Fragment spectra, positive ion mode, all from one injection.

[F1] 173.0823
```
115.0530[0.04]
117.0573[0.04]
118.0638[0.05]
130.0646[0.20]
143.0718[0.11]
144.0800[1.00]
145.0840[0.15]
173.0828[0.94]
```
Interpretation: Losses from the precursor: CH2O to 143.0718. Small ions: 144.0800 C10H10N+, 130.0646 C9H8N+. Possible markers: 130.0646 (indole methylene). No confident formula. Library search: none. Observed at 11.0 min.

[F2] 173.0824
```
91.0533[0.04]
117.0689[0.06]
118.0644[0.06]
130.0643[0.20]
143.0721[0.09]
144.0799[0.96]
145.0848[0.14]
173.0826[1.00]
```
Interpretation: Small ions: 144.0799 C10H10N+, 130.0643 C9H8N+, 118.0644 C8H8N+, 117.0689 C9H9+. Possible markers: 130.0643 (indole methylene). No confident formula. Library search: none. Observed at 11.0 min.

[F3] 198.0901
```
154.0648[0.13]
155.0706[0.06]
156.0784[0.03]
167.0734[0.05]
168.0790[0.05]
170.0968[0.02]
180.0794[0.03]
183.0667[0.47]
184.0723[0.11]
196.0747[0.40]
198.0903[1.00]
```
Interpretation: Likely formula C13H11NO ([M+H]+, ion C13H12NO+). Observed at 11.0 min.
Peak formulas, by exact mass: 198.0903 = precursor; 183.0667 = C12H9NO+•; 180.0794 = C13H10N+ loss of H2O; 168.0790 = C12H10N+ loss of CH2O; 154.0648 = C11H8N+ loss of C2H4O

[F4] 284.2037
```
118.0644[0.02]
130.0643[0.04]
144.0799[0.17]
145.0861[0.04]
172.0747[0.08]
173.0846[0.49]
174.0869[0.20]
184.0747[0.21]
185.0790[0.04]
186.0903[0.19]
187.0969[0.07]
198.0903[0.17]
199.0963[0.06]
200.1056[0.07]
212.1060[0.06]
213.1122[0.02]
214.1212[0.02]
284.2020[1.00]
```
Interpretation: No confident formula. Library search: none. Observed at 11.2 min.

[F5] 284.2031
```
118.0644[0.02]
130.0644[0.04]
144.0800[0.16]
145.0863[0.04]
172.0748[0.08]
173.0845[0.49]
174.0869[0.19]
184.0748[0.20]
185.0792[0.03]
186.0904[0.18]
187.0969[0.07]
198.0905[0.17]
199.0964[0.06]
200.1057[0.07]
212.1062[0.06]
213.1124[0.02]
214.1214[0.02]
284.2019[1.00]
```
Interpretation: No confident formula. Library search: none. Observed at 11.2 min.

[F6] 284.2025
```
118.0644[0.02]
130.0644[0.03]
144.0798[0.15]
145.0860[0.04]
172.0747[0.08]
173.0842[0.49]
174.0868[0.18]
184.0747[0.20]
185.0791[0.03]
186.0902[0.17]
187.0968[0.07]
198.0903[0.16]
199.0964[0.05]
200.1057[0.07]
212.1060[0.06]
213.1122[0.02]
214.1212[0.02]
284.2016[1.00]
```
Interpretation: No confident formula. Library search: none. Observed at 11.2 min.

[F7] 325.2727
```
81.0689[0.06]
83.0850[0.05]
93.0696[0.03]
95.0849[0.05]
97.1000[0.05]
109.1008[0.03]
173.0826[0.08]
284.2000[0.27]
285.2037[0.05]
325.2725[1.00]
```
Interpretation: The ion is C20H37O3+. A better scan would help confirm this. Observed at 11.2 min.

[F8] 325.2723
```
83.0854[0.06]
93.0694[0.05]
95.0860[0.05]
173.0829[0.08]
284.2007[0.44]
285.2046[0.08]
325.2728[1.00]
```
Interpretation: The ion is C20H37O3+. A better scan would help confirm this. Observed at 11.3 min.

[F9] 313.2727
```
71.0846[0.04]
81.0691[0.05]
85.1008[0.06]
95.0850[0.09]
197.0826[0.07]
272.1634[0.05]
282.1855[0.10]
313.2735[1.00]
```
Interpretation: Ion formula probably C19H37O3+. Possibly formed in the source. Observed at 11.4 min.
Peak formulas, by exact mass: 313.2735 = precursor; 95.0850 = C7H11+; 85.1008 = C6H13+; 81.0691 = C6H9+; 71.0846 = C5H11+

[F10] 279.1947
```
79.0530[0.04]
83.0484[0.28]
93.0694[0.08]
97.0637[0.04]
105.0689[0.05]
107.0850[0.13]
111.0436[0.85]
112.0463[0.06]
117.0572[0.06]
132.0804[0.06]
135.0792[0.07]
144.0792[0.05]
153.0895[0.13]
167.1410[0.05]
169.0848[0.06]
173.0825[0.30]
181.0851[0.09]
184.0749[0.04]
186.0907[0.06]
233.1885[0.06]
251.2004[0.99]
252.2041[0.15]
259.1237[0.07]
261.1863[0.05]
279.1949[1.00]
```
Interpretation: Ion formula probably C17H27O3+. Another ion of the same compound would help confirm this. Observed at 11.4 min.
Peak formulas, by exact mass: 279.1949 = precursor; 251.2004 = C16H27O2+ loss of CO; 233.1885 = C16H25O+ loss of CH2O2; 181.0851 = C10H13O3+ loss of C7H14; 169.0848 = C9H13O3+; 167.1410 = C11H19O+; 153.0895 = C9H13O2+; 135.0792 = C9H11O+; 111.0436 = C6H7O2+; 107.0850 = C8H11+; 105.0689 = C8H9+; 97.0637 = C6H9O+; 93.0694 = C7H9+; 83.0484 = C5H7O+; 79.0530 = C6H7+

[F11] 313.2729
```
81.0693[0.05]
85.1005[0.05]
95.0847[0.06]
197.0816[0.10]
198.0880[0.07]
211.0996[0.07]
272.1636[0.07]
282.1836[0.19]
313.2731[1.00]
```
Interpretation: Ion formula probably C19H37O3+. Possibly formed in the source. Observed at 11.4 min.

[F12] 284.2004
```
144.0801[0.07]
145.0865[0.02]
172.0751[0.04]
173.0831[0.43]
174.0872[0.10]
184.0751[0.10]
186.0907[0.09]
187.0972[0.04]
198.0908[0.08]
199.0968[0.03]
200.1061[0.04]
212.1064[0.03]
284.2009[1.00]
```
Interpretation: [M+H]+ of C19H25NO; best candidate, uncertain: 3-methyl-2-[(E)-non-2-enyl]-1H-quinolin-4-one, CCCCCCC=CCc1[nH]c2ccccc2c(=O)c1C. Likely class: Quinolines and derivatives. Observed at 11.4 min.
Peak formulas, by exact mass: 284.2009 = precursor; 212.1064 = C14H14NO+ loss of C5H12; 200.1061 = C13H14NO+ loss of C6H12; 198.0908 = C13H12NO+ loss of C6H14; 186.0907 = C12H12NO+ loss of C7H14; 184.0751 = C12H10NO+; 173.0831 = C11H11NO+•; 172.0751 = C11H10NO+; 144.0801 = C10H10N+
Possible structures for C19H25NO [M+H]+ (probability): 0.62 3-methyl-2-[(E)-non-2-enyl]-1H-quinolin-4-one, CCCCCCC=CCc1[nH]c2ccccc2c(=O)c1C; 0.06 2-methyl-3-[(Z)-non-2-enyl]-1H-quinolin-4-one, CCCCCCC=CCc1c(C)[nH]c2ccccc2c1=O; 0.32 not listed

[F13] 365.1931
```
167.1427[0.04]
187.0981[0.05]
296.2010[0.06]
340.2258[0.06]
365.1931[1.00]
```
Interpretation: The ion is C20H29O6+. A better scan would help confirm this. Observed at 11.4 min.

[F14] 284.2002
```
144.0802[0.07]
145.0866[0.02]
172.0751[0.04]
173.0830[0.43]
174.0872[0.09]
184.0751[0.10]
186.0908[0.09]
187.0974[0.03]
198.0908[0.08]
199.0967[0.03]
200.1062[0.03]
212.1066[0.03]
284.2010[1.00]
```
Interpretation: [M+H]+ of C19H25NO; best candidate, uncertain: 3-methyl-2-[(E)-non-2-enyl]-1H-quinolin-4-one, CCCCCCC=CCc1[nH]c2ccccc2c(=O)c1C. Likely class: Quinolines and derivatives. Observed at 11.5 min.
Peak formulas, by exact mass: 284.2010 = precursor; 212.1066 = C14H14NO+ loss of C5H12; 200.1062 = C13H14NO+ loss of C6H12; 198.0908 = C13H12NO+ loss of C6H14; 186.0908 = C12H12NO+ loss of C7H14; 184.0751 = C12H10NO+; 173.0830 = C11H11NO+•; 172.0751 = C11H10NO+; 144.0802 = C10H10N+
Possible structures for C19H25NO [M+H]+ (probability): 0.62 3-methyl-2-[(E)-non-2-enyl]-1H-quinolin-4-one, CCCCCCC=CCc1[nH]c2ccccc2c(=O)c1C; 0.06 2-methyl-3-[(Z)-non-2-enyl]-1H-quinolin-4-one, CCCCCCC=CCc1c(C)[nH]c2ccccc2c1=O; 0.32 not listed

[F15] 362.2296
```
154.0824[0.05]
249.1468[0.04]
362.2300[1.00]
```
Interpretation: Ion formula probably C19H33NNaO4+. Another ion of the same compound would help confirm this. Observed at 11.5 min.
Peak formulas, by exact mass: 362.2300 = precursor; 249.1468 = C15H21O3+; 154.0824 = C6H13NNaO2+

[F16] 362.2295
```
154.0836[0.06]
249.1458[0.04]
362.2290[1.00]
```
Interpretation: Ion formula probably C19H33NNaO4+. Another ion of the same compound would help confirm this. Observed at 11.5 min.
Peak formulas, by exact mass: 362.2290 = precursor; 154.0836 = C6H13NNaO2+

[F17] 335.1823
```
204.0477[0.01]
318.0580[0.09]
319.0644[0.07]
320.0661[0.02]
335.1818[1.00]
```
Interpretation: Ion formula probably C17H28NaO5+. Another ion of the same compound would help confirm this. Observed at 11.5 min.

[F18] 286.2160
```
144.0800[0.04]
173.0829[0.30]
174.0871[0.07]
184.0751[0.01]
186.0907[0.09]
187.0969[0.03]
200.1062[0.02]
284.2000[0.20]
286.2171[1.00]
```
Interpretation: [M+H]+ of C19H27NO, probably HMNQ, CCCCCCCCCc1[nH]c2ccccc2c(=O)c1C. Likely class: Quinolines and derivatives. Observed at 11.5 min.
Peak formulas, by exact mass: 286.2171 = precursor; 200.1062 = C13H14NO+ (piece *CCCc1[nH]c2ccccc2c(=O)c1C); 186.0907 = C12H12NO+ (piece *CCc1[nH]c2ccccc2c(=O)c1C); 173.0829 = C11H11NO+•; 144.0800 = C10H10N+
Possible structures for C19H27NO [M+H]+ (probability): 0.78 HMNQ, CCCCCCCCCc1[nH]c2ccccc2c(=O)c1C; 0.05 3-methyl-2-nonan-5-yl-1H-quinolin-4-one, CCCCC(CCCC)c1[nH]c2ccccc2c(=O)c1C; 0.17 not listed

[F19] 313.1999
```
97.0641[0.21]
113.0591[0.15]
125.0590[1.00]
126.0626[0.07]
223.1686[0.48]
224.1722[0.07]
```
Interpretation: Likely formula C17H28O5 ([M+H]+, ion C17H29O5+). Observed at 11.6 min.
Peak formulas, by exact mass: 223.1686 = C14H23O2+ loss of C3H6O3; 125.0590 = C7H9O2+; 113.0591 = C6H9O2+; 97.0641 = C6H9O+

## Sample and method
Species: Burkholderia
MS platform: impact
Extract: ethyl acetate
Time: 48 h
Medium: LB
Strain: Burkholderia thailandensis E264
Title: Burkholderia trimethoprim LB
Keywords: Burkholderia, Trimethoprim
